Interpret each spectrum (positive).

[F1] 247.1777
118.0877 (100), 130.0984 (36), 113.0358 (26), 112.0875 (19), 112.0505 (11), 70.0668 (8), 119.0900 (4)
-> Ranked ion formulas (unconfirmed): C10H23N4O3+ (91% of fragment height). Fragments with one fitting formula: 118.0877 C5H12NO2+, 70.0668 C4H8N+. Eluted at 0.3 min.

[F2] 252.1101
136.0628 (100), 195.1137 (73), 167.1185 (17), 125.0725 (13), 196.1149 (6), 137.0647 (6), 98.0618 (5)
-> [M+H]+ of C10H13N5O3; a weak lead is Deoxyadenosine, Nc1ncnc2c1ncn2C1CC(O)C(CO)O1 or something close to it. Eluted at 0.4 min.
Candidates for C10H13N5O3 [M+H]+, with the chance of each: Deoxyadenosine, Nc1ncnc2c1ncn2C1CC(O)C(CO)O1 (0.41); 5'-deoxyadenosine, CC1OC(n2cnc3c(N)ncnc32)C(O)C1O (0.06); cordycepin, Nc1ncnc2c1ncn2C1OC(CO)CC1O (0.05); other (0.48)
Fragment ions: 98.0618 C5H8NO+; 125.0725 C6H9N2O+; 136.0628 C5H6N5+

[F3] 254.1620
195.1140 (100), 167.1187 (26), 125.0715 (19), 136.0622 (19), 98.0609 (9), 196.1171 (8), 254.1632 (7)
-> [M+H]+ of C11H19N5O2; a weak lead is Verpacamide A, NC(N)=NCCCC1NC(=O)C2CCCN2C1=O or something close to it. Class: Carboxylic acids and derivatives. Eluted at 0.4 min.
Candidates for C11H19N5O2 [M+H]+, with the chance of each: Verpacamide A, NC(N)=NCCCC1NC(=O)C2CCCN2C1=O (0.68); other (0.32)
Fragment ions: 98.0609 C5H8NO+; 125.0715 C6H9N2O+; 136.0622 C5H6N5+; 167.1187 C9H15N2O+ (C2H5N3O lost); 195.1140 C10H15N2O2+ (CH5N3 lost); 254.1632 C11H20N5O2+ (precursor)

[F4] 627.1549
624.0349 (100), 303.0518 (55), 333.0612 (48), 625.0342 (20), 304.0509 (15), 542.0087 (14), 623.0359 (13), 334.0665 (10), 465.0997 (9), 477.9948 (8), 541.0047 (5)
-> Best ion formula, uncertain: C27H31O17+. Some main peaks are unassigned, so the spectrum may be mixed. Eluted at 3.5 min.

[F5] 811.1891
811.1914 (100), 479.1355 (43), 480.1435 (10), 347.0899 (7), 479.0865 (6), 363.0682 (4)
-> [M+Na]+ of C33H40O22; a weak lead is COc1c(O)cc2oc(-c3ccc(O)c(O)c3)c(OC3OC(COC4OC(CO)C(O)C(O)C4O)C(O)C(O)C3OC3OCC(O)(CO)C3O)c(=O)c2c1O or something close to it. Class: Flavonoids. This scan alone may not settle the call. Eluted at 3.6 min.
Candidates for C33H40O22 [M+Na]+, with the chance of each: COc1c(O)cc2oc(-c3ccc(O)c(O)c3)c(OC3OC(COC4OC(CO)C(O)C(O)C4O)C(O)C(O)C3OC3OCC(O)(CO)C3O)c(=O)c2c1O (0.22); other (0.78)

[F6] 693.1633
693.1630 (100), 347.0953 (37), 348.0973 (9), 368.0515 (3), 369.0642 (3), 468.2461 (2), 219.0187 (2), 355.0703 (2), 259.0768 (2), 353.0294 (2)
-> [M+Na]+ of C29H34O18; a weak lead is COc1cc(-c2oc3cc(O)cc(O)c3c(=O)c2OC2OC(COC3OC(CO)C(O)C(O)C3O)C(O)C(O)C2O)cc(OC)c1O or something close to it. Class: Flavonoids. Eluted at 3.9 min.
Candidates for C29H34O18 [M+Na]+, with the chance of each: COc1cc(-c2oc3cc(O)c(OC)c(O)c3c(=O)c2OC2OC(COC3OC(CO)C(O)C(O)C3O)C(O)C(O)C2O)ccc1O (0.11); COc1cc(-c2oc3cc(O)cc(O)c3c(=O)c2OC2OC(COC3OC(CO)C(O)C(O)C3O)C(O)C(O)C2O)cc(OC)c1O (0.07); other (0.82)

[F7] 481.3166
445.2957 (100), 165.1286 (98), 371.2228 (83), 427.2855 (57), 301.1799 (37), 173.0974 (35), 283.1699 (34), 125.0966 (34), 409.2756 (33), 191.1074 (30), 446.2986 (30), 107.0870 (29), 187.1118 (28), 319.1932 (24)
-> [M+H]+ of C27H44O7, probably Ecdysterone, CC(C)(O)CCC(O)C(C)(O)C1CCC2(O)C3=CC(=O)C4CC(O)C(O)CC4(C)C3CCC12C. Class: Steroids and steroid derivatives. Eluted at 3.9 min.
Candidates for C27H44O7 [M+H]+, with the chance of each: Ecdysterone, CC(C)(O)CCC(O)C(C)(O)C1CCC2(O)C3=CC(=O)C4CC(O)C(O)CC4(C)C3CCC12C (0.75); CC(C)(O)CCC(O)C(C)(O)C1CCC(=O)C23CC(=O)C4CC(O)C(O)CC4(C)C2CCC13C (0.03); other (0.22)
Fragment ions: 107.0870 C8H11+; 125.0966 C8H13O+; 165.1286 C11H17O+; 173.0974 C12H13O+; 187.1118 C13H15O+; 191.1074 C12H15O2+; 319.1932 C19H27O4+; 409.2756 C27H37O3+ (H8O4 lost); 427.2855 C27H39O4+ (3 H2O lost); 445.2957 C27H41O5+ (2 H2O lost)

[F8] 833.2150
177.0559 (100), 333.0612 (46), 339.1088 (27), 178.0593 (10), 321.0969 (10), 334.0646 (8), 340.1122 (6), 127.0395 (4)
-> [M+H]+ of C38H40O21; a weak lead is COc1cc(C=CC(=O)OC2C(OCC3OC(Oc4c(-c5ccc(O)c(O)c5)oc5cc(O)c(OC)c(O)c5c4=O)C(O)C(O)C3O)OC(CO)C(O)C2O)ccc1O or something close to it. Class: Flavonoids. Eluted at 4.0 min.
Candidates for C38H40O21 [M+H]+, with the chance of each: COc1cc(C=CC(=O)OC2C(OCC3OC(Oc4c(-c5ccc(O)c(O)c5)oc5cc(O)c(OC)c(O)c5c4=O)C(O)C(O)C3O)OC(CO)C(O)C2O)ccc1O (0.15); COc1cc(C=CC(=O)OC2C(OC3C(Oc4c(-c5ccc(O)c(O)c5)oc5cc(O)c(OC)c(O)c5c4=O)OC(CO)C(O)C3O)OC(CO)C(O)C2O)ccc1O (in silico) (0.04); other (0.81)
Fragment ions: 127.0395 C6H7O3+; 177.0559 C10H9O3+; 321.0969 C16H17O7+; 333.0612 C16H13O8+; 339.1088 C16H19O8+

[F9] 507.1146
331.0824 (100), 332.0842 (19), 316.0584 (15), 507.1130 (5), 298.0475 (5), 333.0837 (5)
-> Ion C23H23O13+, likely [M+H]+ of C23H22O13; structure open. Eluted at 4.3 min.
Candidates for C23H22O13 [M+H]+, with the chance of each: 7-GlcA tricin, COc1cc(-c2cc(=O)c3c(O)cc(OC4OC(C(=O)O)C(O)C(O)C4O)cc3o2)cc(OC)c1O (0.13); other (0.87)
Fragment ions: 331.0824 C17H15O7+; 333.0837 C13H17O10+; 507.1130 C23H23O13+ (precursor)

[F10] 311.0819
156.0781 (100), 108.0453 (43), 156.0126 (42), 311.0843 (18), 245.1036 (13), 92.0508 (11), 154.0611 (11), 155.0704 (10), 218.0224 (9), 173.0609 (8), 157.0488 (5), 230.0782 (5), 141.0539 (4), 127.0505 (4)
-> [M+H]+ of C12H14N4O4S, probably Sulfadimethoxine, COc1cc(NS(=O)(=O)c2ccc(N)cc2)nc(OC)n1. Eluted at 4.4 min.
Candidates for C12H14N4O4S [M+H]+, with the chance of each: Sulfadimethoxine, COc1cc(NS(=O)(=O)c2ccc(N)cc2)nc(OC)n1 (0.79); sulphamoprine, COc1cc(OC)nc(NS(=O)(=O)c2ccc(N)cc2)n1 (0.09); Sulfadoxine, COc1ncnc(NS(=O)(=O)c2ccc(N)cc2)c1OC (0.05); other (0.07)
Fragment ions: 92.0508 C6H6N+; 108.0453 C6H6NO+; 127.0505 C5H7N2O2+; 154.0611 C6H8N3O2+; 155.0704 C8H11O3+; 156.0126 C6H6NO2S+; 156.0781 C6H10N3O2+; 245.1036 C12H13N4O2+ (H2O2S lost); 311.0843 C12H15N4O4S+ (precursor)

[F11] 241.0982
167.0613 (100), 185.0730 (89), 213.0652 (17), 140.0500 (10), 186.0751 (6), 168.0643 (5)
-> [M+H]+ of C14H12N2O2; best candidate, uncertain: CCOC(=O)c1cc2c(cn1)[nH]c1ccccc12. Class: Indoles and derivatives. Eluted at 4.5 min.
Candidates for C14H12N2O2 [M+H]+, with the chance of each: CCOC(=O)c1cc2c(cn1)[nH]c1ccccc12 (0.70); 1-Ethoxycarbonyl-beta-carboline, CCOC(=O)c1nccc2c1[nH]c1ccccc12 (0.14); other (0.16)
Fragment ions: 140.0500 C10H6N+; 167.0613 C11H7N2+ (C3H6O2 lost); 185.0730 C11H9N2O+ (C3H4O lost); 213.0652 C12H9N2O2+ (C2H4 lost)

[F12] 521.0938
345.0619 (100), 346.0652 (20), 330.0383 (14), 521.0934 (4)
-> [M+H]+ of C23H20O14; a weak lead is COc1c(-c2ccc(OC3OC(C(=O)O)C(O)C(O)C3O)c(O)c2)oc2cc3c(c(O)c2c1=O)OCO3 or something close to it. Class: Flavonoids. Eluted at 4.6 min.
Candidates for C23H20O14 [M+H]+, with the chance of each: COc1c(-c2ccc(OC3OC(C(=O)O)C(O)C(O)C3O)c(O)c2)oc2cc3c(c(O)c2c1=O)OCO3 (0.24); other (0.76)
Fragment ions: 345.0619 C17H13O8+; 521.0934 C23H21O14+ (precursor)

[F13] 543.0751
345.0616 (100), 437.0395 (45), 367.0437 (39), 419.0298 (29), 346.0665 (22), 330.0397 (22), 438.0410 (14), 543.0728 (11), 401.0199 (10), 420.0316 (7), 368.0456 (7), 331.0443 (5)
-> [M+Na]+ of C23H20O14; a weak lead is COc1c(-c2ccc(OC3OC(C(=O)O)C(O)C(O)C3O)c(O)c2)oc2cc3c(c(O)c2c1=O)OCO3 or something close to it. Eluted at 4.6 min.
Candidates for C23H20O14 [M+Na]+, with the chance of each: COc1c(-c2ccc(OC3OC(C(=O)O)C(O)C(O)C3O)c(O)c2)oc2cc3c(c(O)c2c1=O)OCO3 (0.27); other (0.73)
Fragment ions: 367.0437 C17H12NaO8+; 419.0298 C18H11O12+; 543.0728 C23H20NaO14+ (precursor)

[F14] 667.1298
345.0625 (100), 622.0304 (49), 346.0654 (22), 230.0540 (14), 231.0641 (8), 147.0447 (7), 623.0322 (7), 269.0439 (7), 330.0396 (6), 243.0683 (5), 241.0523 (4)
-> Best ion formula, uncertain: C32H27O16+. Eluted at 5.4 min.
Fragment ions: 147.0447 C9H7O2+; 241.0523 C14H9O4+; 243.0683 C14H11O4+; 269.0439 C15H9O5+; 345.0625 C17H13O8+

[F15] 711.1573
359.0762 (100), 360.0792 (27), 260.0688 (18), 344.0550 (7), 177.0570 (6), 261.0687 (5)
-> Best ion formula, uncertain: C34H31O17+. Eluted at 5.6 min.
Fragment ions: 177.0570 C10H9O3+

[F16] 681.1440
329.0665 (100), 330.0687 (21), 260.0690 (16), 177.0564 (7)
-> Best ion formula, uncertain: C33H29O16+. Eluted at 5.7 min.
Fragment ions: 177.0564 C10H9O3+; 329.0665 C17H13O7+

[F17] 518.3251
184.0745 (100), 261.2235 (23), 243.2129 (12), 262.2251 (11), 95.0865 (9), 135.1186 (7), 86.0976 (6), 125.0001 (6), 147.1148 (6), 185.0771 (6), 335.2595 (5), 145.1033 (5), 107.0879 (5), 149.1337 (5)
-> A weak lead: LPC 18:3, C26H48NO7P, [M+H]+. Eluted at 6.4 min.
Fragment ions: 86.0976 C5H12N+; 95.0865 C7H11+; 125.0001 C2H6O4P+; 135.1186 C10H15+; 145.1033 C11H13+; 149.1337 C11H17+; 184.0745 C5H15NO4P+; 243.2129 C18H27+; 261.2235 C18H29O+; 335.2595 C21H35O3+

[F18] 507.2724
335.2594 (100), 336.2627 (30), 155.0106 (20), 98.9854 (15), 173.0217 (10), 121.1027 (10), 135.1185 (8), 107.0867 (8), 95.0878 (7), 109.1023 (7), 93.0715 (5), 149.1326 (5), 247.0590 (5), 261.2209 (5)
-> Likely the lipid LPG 18:3 (C24H43O9P, [M+H]+). Eluted at 6.5 min.
Fragment ions: 93.0715 C7H9+; 95.0878 C7H11+; 98.9854 H4O4P+; 107.0867 C8H11+; 109.1023 C8H13+; 121.1027 C9H13+; 135.1185 C10H15+; 149.1326 C11H17+; 155.0106 C3H8O5P+; 173.0217 C3H10O6P+; 247.0590 C6H16O8P+; 261.2209 C18H29O+; 335.2594 C21H35O3+

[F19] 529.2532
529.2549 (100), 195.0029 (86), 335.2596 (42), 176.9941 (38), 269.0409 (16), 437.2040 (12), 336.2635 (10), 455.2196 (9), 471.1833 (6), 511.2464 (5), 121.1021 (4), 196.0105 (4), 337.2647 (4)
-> A weak lead: LPG 18:3, C24H43O9P, [M+Na]+. Eluted at 6.6 min.
Fragment ions: 121.1021 C9H13+; 195.0029 C3H9NaO6P+; 471.1833 C20H33NaO9P+ (C4H10 lost); 511.2464 C24H41NaO8P+ (H2O lost); 529.2549 C24H43NaO9P+ (precursor)

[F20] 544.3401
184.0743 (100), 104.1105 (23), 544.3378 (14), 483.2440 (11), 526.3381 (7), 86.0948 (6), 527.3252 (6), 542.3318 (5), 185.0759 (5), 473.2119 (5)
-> A weak lead: LPC 20:4, C28H50NO7P, [M+H]+. This scan alone may not settle the call. Eluted at 6.9 min.
Fragment ions: 184.0743 C5H15NO4P+; 526.3381 C28H49NO6P+ (H2O lost)

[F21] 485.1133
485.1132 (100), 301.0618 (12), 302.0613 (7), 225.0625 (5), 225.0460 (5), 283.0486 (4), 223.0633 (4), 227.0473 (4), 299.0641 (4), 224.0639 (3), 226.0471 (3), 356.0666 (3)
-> Reads as siloxane background ion. This scan alone may not settle the call. Eluted at 8.3 min.

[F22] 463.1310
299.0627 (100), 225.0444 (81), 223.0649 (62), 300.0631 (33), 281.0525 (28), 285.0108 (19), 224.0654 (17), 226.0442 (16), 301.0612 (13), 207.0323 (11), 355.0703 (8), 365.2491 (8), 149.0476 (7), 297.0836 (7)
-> No annotation. Eluted at 8.3 min.

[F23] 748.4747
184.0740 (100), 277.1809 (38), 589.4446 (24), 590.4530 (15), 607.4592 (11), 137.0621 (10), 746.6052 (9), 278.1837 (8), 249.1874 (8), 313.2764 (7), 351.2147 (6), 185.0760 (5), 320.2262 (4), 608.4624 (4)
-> Best ion formula, uncertain: C38H71NO11P+. Eluted at 8.4 min.
Fragment ions: 137.0621 C8H9O2+; 184.0740 C5H15NO4P+; 249.1874 C16H25O2+; 277.1809 C17H25O3+; 313.2764 C19H37O3+; 320.2262 C19H30NO3+; 351.2147 C27H27+; 590.4530 C32H65NO6P+; 607.4592 C36H63O7+

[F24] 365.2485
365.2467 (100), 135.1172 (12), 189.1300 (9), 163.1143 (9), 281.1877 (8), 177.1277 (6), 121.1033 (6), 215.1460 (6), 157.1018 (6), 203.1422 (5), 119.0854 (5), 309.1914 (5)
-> Best ion formula, uncertain: C25H33O2+. Eluted at 8.5 min.
Candidates for C25H32O2 [M+H]+, with the chance of each: 4,4,4',4',6,6',7,7'-octamethyl-2,2'-spirobi[3H-chromene], Cc1cc2c(cc1C)C(C)(C)CC1(CC(C)(C)c3cc(C)c(C)cc3O1)O2 (0.16); other (0.84)
Fragment ions: 119.0854 C9H11+; 121.1033 C9H13+; 135.1172 C10H15+; 157.1018 C12H13+; 163.1143 C11H15O+; 177.1277 C12H17O+; 189.1300 C13H17O+; 215.1460 C15H19O+; 365.2467 C25H33O2+ (precursor)

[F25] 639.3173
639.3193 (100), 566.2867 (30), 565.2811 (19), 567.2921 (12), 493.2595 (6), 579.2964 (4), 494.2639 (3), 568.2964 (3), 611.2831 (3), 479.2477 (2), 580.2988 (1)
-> Neutral losses: C2H4O2 to 579.2964, C6H10O4 to 493.2595. Eluted at 8.6 min.

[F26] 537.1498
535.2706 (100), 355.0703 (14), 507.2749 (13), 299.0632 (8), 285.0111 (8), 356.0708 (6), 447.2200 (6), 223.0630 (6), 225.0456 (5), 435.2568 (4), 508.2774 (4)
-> Reads as siloxane background ion. This scan alone may not settle the call. Eluted at 9.0 min.

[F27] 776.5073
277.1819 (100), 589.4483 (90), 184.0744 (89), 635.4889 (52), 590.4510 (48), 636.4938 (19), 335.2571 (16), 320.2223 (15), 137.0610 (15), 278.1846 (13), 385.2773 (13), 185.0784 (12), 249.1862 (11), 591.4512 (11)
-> Best ion formula, uncertain: C40H75NO11P+. Eluted at 9.2 min.
Fragment ions: 137.0610 C8H9O2+; 184.0744 C5H15NO4P+; 249.1862 C16H25O2+; 277.1819 C17H25O3+; 320.2223 C19H30NO3+; 335.2571 C21H35O3+; 589.4483 C36H61O6+; 635.4889 C38H67O7+

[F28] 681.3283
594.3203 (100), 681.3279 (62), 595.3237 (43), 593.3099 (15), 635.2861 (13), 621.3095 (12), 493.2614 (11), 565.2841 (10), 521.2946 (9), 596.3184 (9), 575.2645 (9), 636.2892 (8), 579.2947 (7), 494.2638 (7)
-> Neutral losses: C2H6O to 635.2861, C2H4O2 to 621.3095. Eluted at 9.8 min.

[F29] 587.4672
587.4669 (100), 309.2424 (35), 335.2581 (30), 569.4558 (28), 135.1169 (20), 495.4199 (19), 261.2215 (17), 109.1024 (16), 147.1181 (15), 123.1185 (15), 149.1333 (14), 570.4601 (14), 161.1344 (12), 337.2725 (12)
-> Best ion formula, uncertain: C37H63O5+. Eluted at 10.1 min.
Fragment ions: 109.1024 C8H13+; 123.1185 C9H15+; 135.1169 C10H15+; 147.1181 C11H15+; 149.1333 C11H17+; 161.1344 C12H17+; 261.2215 C18H29O+; 309.2424 C19H33O3+; 335.2581 C21H35O3+; 337.2725 C21H37O3+; 495.4199 C34H55O2+ (C3H8O3 lost); 569.4558 C37H61O4+ (H2O lost); 587.4669 C37H63O5+ (precursor)

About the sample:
Source given for the study: food metagenome
MS platform: maXis
Preparation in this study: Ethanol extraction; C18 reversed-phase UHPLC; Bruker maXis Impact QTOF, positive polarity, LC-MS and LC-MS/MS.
Sample metadata: material: food; method: C18 RP-UHPLC, maXis Impact, positive mode; extract: ethanol; setting: New York food
Dataset: UrbanizationGradient Foods
